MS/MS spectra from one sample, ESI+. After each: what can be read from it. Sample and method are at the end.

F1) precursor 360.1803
87.0442 17 C4H7O2+
100.0756 3
105.0335 38 C7H5O+
123.0440 4 C7H7O2+
131.0704 3
149.0600 10 C9H9O2+
163.0756 100 C10H11O2+
164.0793 10
181.0497 4 C9H9O4+
-> [M+NH4]+ of C20H22O5; best candidate, uncertain: Di(propylene glycol) dibenzoate, CC(COCC(C)OC(=O)c1ccccc1)OC(=O)c1ccccc1. Class: Benzene and substituted derivatives. Estimated probability 0.61. Eluted at 88 s.
Candidates for C20H22O5 [M+NH4]+, with the chance of each: Di(propylene glycol) dibenzoate, CC(COCC(C)OC(=O)c1ccccc1)OC(=O)c1ccccc1, p=0.61; 2-(2-benzoyloxypropoxy)propyl benzoate, CC(COC(=O)c1ccccc1)OCC(C)OC(=O)c1ccccc1, p=0.14; 2-(1-benzoyloxypropan-2-yloxy)propyl benzoate, CC(COC(=O)c1ccccc1)OC(C)COC(=O)c1ccccc1, p=0.06; 3-(3-benzoyloxypropoxy)propyl benzoate, O=C(OCCCOCCCOC(=O)c1ccccc1)c1ccccc1, p=0.04; other, p=0.15

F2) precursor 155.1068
67.0546 18 C5H7+
71.0495 35 C4H7O+
72.9375 21
93.0700 23 C7H9+
95.0492 33 C6H7O+
95.0856 52 C7H11+
97.0649 94 C6H9O+
99.0441 93 C5H7O2+
109.0650 22 C7H9O+
109.1013 29 C8H13+
113.9638 53
131.9743 20
137.0962 30 C9H13O+
155.1068 100 precursor
-> Ion C9H15O2+, likely [M+H]+ of C9H14O2; structure open. Estimated probability 0.86. Eluted at 89 s.

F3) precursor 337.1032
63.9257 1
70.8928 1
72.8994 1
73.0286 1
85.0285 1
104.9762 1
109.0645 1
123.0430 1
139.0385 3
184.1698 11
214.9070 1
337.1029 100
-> Small ions: 85.0285 C4H5O2+, 73.0286 C3H5O2+. Eluted at 89 s.

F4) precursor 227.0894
95.0492 8 C6H7O+
99.0442 10 C5H7O2+
109.0649 16 C7H9O+
123.0805 11 C8H11O+
125.0598 12 C7H9O2+
126.0552 7
149.0596 13 C9H9O2+
149.0961 9
151.0756 15 C9H11O2+
165.0911 25
183.1016 39
193.0861 10
208.1029 10
227.0899 100 precursor
-> Ion C9H16NaO5+, likely [M+Na]+ of C9H16O5; structure open. This ion alone may not settle the call. Estimated probability 0.92. Eluted at 89 s.

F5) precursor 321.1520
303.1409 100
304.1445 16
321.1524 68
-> Precursor loses H2O to 303.1409. Tentative formulas, best first: C18H25O3S+, score 0.85. If right, neutral C18H24O3S, [M+H]+. Eluted at 90 s.

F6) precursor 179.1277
58.0656 6
59.0497 3
73.0651 100 C4H9O+
74.0684 5
89.0598 61 C4H9O2+
91.0543 4 C7H7+
117.0911 39 C6H13O2+
119.0493 15
133.0860 7 C6H13O3+
179.1266 7 precursor
-> Tentatively 2-[2-(2-Ethoxyethoxy)ethoxy]ethanol, CCOCCOCCOCCO or a related isomer (C8H18O4, [M+H]+). Class: Organooxygen compounds. Estimated probability 0.57. Eluted at 90 s.
Candidates for C8H18O4 [M+H]+, with the chance of each: 2-[2-(2-Ethoxyethoxy)ethoxy]ethanol, CCOCCOCCOCCO, p=0.42; other, p=0.58

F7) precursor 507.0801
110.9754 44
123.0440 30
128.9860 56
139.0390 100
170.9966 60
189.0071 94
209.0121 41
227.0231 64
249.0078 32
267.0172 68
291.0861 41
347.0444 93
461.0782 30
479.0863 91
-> Likely metal adduct ion. Estimated probability 0.75. Eluted at 90 s.

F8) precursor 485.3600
102.0914 100 C5H12NO+
103.0950 5
123.1169 7 C9H15+
128.1071 4
139.0392 4 C7H7O3+
140.0681 5
184.1694 6 C11H22NO+
223.0943 4
225.1101 6
283.1509 13
284.1534 10
285.1656 5
302.1954 10 C15H28NO5+
485.3586 41 precursor
-> [M+H]+ of C26H48N2O6; best candidate, uncertain: CC1(C)CC(OC(=O)CCC(=O)OC2CC(C)(C)N(CCO)C(C)(C)C2)CC(C)(C)N1CCO. Estimated probability 0.70. Eluted at 90 s.
Candidates for C26H48N2O6 [M+H]+, with the chance of each: CC1(C)CC(OC(=O)CCC(=O)OC2CC(C)(C)N(CCO)C(C)(C)C2)CC(C)(C)N1CCO, p=0.70; CCON1C(C)(C)CC(OC(=O)CCC(=O)OC2CC(C)(C)N(OCC)C(C)(C)C2)CC1(C)C, p=0.04; other, p=0.26

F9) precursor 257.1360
84.9598 10
95.0494 6 C6H7O+
99.0442 10 C5H7O2+
109.0648 6 C7H9O+
135.0805 8 C9H11O+
183.0993 100 C8H16NaO3+
184.1024 10
189.0436 9
207.0536 7
217.0381 8
223.0969 15
235.0493 7
241.1073 15
257.1359 91 precursor
-> Ion C11H22NaO5+, likely [M+Na]+ of C11H22O5; structure open. A better scan would help confirm this. Estimated probability 0.73. Eluted at 93 s.

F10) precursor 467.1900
89.0594 2 C4H9O2+
123.0435 2 C7H7O2+
139.0390 4 C7H7O3+
160.0758 3
184.8643 2
223.0948 8 C10H16NaO4+
267.0895 2
267.1202 26 C12H20NaO5+
267.1492 2
268.1258 1
287.1255 2 C15H20NaO4+
380.8059 2
402.0100 1
467.1892 100 precursor
-> Best ion formula, uncertain: C21H32NaO10+. A better scan would help confirm this. Estimated probability 0.72. Eluted at 93 s.

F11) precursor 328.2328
89.0598 100 C4H9O2+
90.0630 5
133.0859 68 C6H13O3+
134.0894 5
177.1123 22 C8H17O4+
195.1231 5 C8H19O5+
239.1494 4
283.1747 94 C12H27O7+
284.1782 14
328.2324 7 precursor
-> [M+NH4]+ of C14H30O7; best candidate, uncertain: CCOCCOCCOCCOCCOCCOCCO. Class: Organooxygen compounds. Estimated probability 0.63. Eluted at 94 s.
Candidates for C14H30O7 [M+NH4]+, with the chance of each: CCOCCOCCOCCOCCOCCOCCO, p=0.63; other, p=0.37

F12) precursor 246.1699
95.0493 11 C6H7O+
123.0803 24 C8H11O+
124.0870 25
125.0598 15 C7H9O2+
147.0807 13 C10H11O+
151.0755 15 C9H11O2+
165.0911 39 C10H13O2+
174.0258 11
183.0309 26
183.1017 100 C10H15O3+
184.1052 13
193.0858 18
211.0963 30
246.1698 15 precursor
-> Ion C12H24NO4+, likely [M+NH4]+ of C12H20O4; structure open. Estimated probability 0.77. Eluted at 94 s.

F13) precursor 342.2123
87.0442 48 C4H7O2+
89.0598 58 C4H9O2+
103.0390 87 C4H7O3+
105.0336 29 C7H5O+
131.0704 26 C6H11O3+
133.0860 30 C6H13O3+
147.0654 12 C6H11O4+
163.0755 48 C10H11O2+
175.0965 15 C8H15O4+
177.1124 19 C8H17O4+
181.0496 100 C9H9O4+
251.1486 13 C11H23O6+
297.1539 73 C12H25O8+
298.1573 12
-> Ion C14H32NO8+, likely [M+NH4]+ of C14H28O8; structure open. Estimated probability 0.87. Eluted at 94 s.
Candidates for C14H28O8 [M+NH4]+, with the chance of each: CCOC(=O)COCCOCCOCCOCCOCCO, p=0.12; other, p=0.88

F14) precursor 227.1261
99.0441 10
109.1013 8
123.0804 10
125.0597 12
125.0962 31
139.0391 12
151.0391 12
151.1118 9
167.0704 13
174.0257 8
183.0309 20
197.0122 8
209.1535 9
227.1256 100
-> Small ions: 109.1013 C8H13+. Eluted at 95 s.

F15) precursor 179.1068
58.0656 37
71.0495 17 C4H7O+
73.0287 18 C3H5O2+
91.0543 30 C7H7+
105.0336 16 C7H5O+
105.0700 15 C8H9+
119.0492 100 C8H7O+
119.0857 16 C9H11+
121.0649 20 C8H9O+
133.1012 29 C10H13+
137.0963 15 C9H13O+
147.0442 36
161.0963 19 C11H13O+
179.1067 30 precursor
-> Ion C11H15O2+, likely [M+H]+ of C11H14O2; structure open. Estimated probability 0.89. Eluted at 95 s.

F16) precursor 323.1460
87.0443 4 C4H7O2+
122.0546 6
139.0392 3 C7H7O3+
143.0940 5
153.0910 2 C9H13O2+
155.0341 4 C7H7O4+
193.1388 2
241.1433 5 C13H21O4+
259.0478 8
265.1042 4 C12H18NaO5+
304.1451 11
305.1351 14 C15H22NaO5+
306.1404 3
323.1469 100 precursor
-> Best ion formula, uncertain: C15H24NaO6+. Estimated probability 0.58. Eluted at 95 s.

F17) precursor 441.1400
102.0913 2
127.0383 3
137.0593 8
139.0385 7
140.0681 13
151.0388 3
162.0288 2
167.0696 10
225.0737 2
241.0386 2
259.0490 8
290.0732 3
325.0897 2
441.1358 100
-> Tentative formulas, best first: C17H27N2NaO8P+, score 0.24. Eluted at 96 s.

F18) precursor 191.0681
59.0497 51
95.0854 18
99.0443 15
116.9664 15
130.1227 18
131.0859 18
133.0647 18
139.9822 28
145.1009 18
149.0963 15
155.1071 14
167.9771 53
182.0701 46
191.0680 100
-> Best ion formula, uncertain: C9H12NaO3+. This ion alone may not settle the call. Eluted at 96 s.

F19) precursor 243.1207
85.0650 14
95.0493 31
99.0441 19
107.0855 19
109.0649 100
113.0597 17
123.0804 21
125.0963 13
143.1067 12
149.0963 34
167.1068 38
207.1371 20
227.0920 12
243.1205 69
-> Small ions: 107.0855 C8H11+. Eluted at 96 s.

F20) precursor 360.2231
73.0287 4
73.0651 3
87.0442 100 C4H7O2+
88.0475 5
89.0598 9 C4H9O2+
113.0598 7 C6H9O2+
131.0703 23 C6H11O3+
133.0860 4
163.0754 3
175.0966 5 C8H15O4+
217.0386 4
219.1230 10
307.1747 5 C14H27O7+
-> Best ion formula, uncertain: C14H34NO9+. Estimated probability 0.58. Eluted at 97 s.

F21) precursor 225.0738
85.0650 11 C5H9O+
95.0493 8 C6H7O+
99.0441 14 C5H7O2+
112.0394 27
119.0856 6
123.0805 7 C8H11O+
147.0806 6
149.0962 9
161.0964 7
165.0910 7
201.0439 7
207.1012 6
207.1375 10
225.0741 100 precursor
-> Ion C9H14NaO5+, likely [M+Na]+ of C9H14O5; structure open. A better scan would help confirm this. Estimated probability 0.72. Eluted at 97 s.

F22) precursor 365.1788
153.0547 3
185.0810 8 C9H13O4+
205.0450 7
347.1681 94 C16H27O8+
348.1714 17
365.1786 100 precursor
-> Best ion formula, uncertain: C16H29O9+. This ion alone may not settle the call. Estimated probability 0.76. Eluted at 97 s.

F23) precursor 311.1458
73.0288 2 C3H5O2+
83.0493 5 C5H7O+
87.0442 5 C4H7O2+
89.0599 8 C4H9O2+
101.0599 14 C5H9O2+
133.0867 2 C6H13O3+
170.0577 2 C8H10O4+•
189.0753 2 C8H13O5+
195.1226 3 C8H19O5+
219.1231 2 C10H19O5+
221.0808 2
293.1345 8 C14H22NaO5+
294.1373 2
311.1458 100 precursor
-> Best ion formula, uncertain: C14H24NaO6+. A better scan would help confirm this. Estimated probability 0.75. Eluted at 97 s.

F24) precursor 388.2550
87.0442 100 C4H7O2+
88.0473 5
89.0599 18 C4H9O2+
113.0598 6 C6H9O2+
117.0908 4 C6H13O2+
131.0704 30 C6H11O3+
133.0861 10 C6H13O3+
175.0972 8 C8H15O4+
181.0496 5 C9H9O4+
217.0385 6
219.1229 18
307.1748 11 C14H27O7+
370.2432 4 C16H36NO8+
388.2503 4 precursor
-> [M+NH4]+ of C16H34O9; best candidate, uncertain: Octaethylene glycol, OCCOCCOCCOCCOCCOCCOCCOCCO. Estimated probability 0.64. Eluted at 97 s.
Candidates for C16H34O9 [M+NH4]+, with the chance of each: Octaethylene glycol, OCCOCCOCCOCCOCCOCCOCCOCCO, p=0.64; other, p=0.36

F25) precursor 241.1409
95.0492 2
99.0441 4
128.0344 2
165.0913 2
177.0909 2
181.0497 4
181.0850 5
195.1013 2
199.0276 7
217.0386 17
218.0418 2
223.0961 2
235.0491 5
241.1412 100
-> Best ion formula, uncertain: C11H22NaO4+. This ion alone may not settle the call. Eluted at 98 s.

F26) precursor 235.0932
98.9755 16
107.0856 15 C8H11+
128.9860 21
135.0806 22 C9H11O+
139.0753 20 C8H11O2+
153.0911 33 C9H13O2+
157.0862 26 C8H13O3+
167.0703 19 C9H11O3+
183.0654 24 C9H11O4+
183.1380 24
185.0810 36 C9H13O4+
199.0964 21 C10H15O4+
211.0547 31
235.0927 100 precursor
-> Best ion formula, uncertain: C11H16NaO4+. Estimated probability 0.56. Eluted at 98 s.

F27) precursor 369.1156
71.0495 3 C4H7O+
87.0442 2 C4H7O2+
99.0443 1 C5H7O2+
113.0598 2 C6H9O2+
127.0753 6 C7H11O2+
131.0704 4 C6H11O3+
145.0861 28 C7H13O3+
185.0808 2 C9H13O4+
191.0916 2 C8H15O5+
217.0114 1
300.9901 2
335.1363 1
351.1786 3
369.1158 100 precursor
-> Ion C15H22NaO9+, likely [M+Na]+ of C15H22O9; structure open. A better scan would help confirm this. Estimated probability 0.72. Eluted at 98 s.

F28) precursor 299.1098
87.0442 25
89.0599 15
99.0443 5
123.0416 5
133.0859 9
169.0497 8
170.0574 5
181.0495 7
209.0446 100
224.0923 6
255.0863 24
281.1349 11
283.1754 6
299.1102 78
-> Small ions: 89.0599 C4H9O2+, 87.0442 C4H7O2+. Commonly read as 89.0599 (polyethylene glycol unit), though other structures fit. Tentative formulas, best first: C12H20NaO7+, score 0.23. Eluted at 99 s.

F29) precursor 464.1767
85.0286 62 C4H5O2+
97.0285 19 C5H5O2+
99.0441 14 C5H7O2+
103.0391 79 C4H7O3+
109.0286 17 C6H5O2+
127.0391 100 C6H7O3+
145.0497 70 C6H9O4+
163.0603 28 C6H11O5+
169.0497 8 C8H9O4+
187.0601 7 C8H11O5+
207.0653 20 C11H11O4+
231.0654 18 C13H11O4+
247.0813 9 C10H15O7+
249.0759 21 C13H13O5+
-> Tentatively COc1cc(OC2OC(COC(=O)CC(C)(O)CC(=O)O)C(O)C(O)C2O)ccc1O or a related isomer (C19H26O12, [M+NH4]+). Estimated probability 0.51. Eluted at 100 s.
Candidates for C19H26O12 [M+NH4]+, with the chance of each: COc1cc(OC2OC(COC(=O)CC(C)(O)CC(=O)O)C(O)C(O)C2O)ccc1O, p=0.28; other, p=0.72

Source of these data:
Source: Homo sapiens
Instrument: Q Exactive
Time: day 8
Extract: ethanol-water (9:1)
Material: arm skin swab
Method: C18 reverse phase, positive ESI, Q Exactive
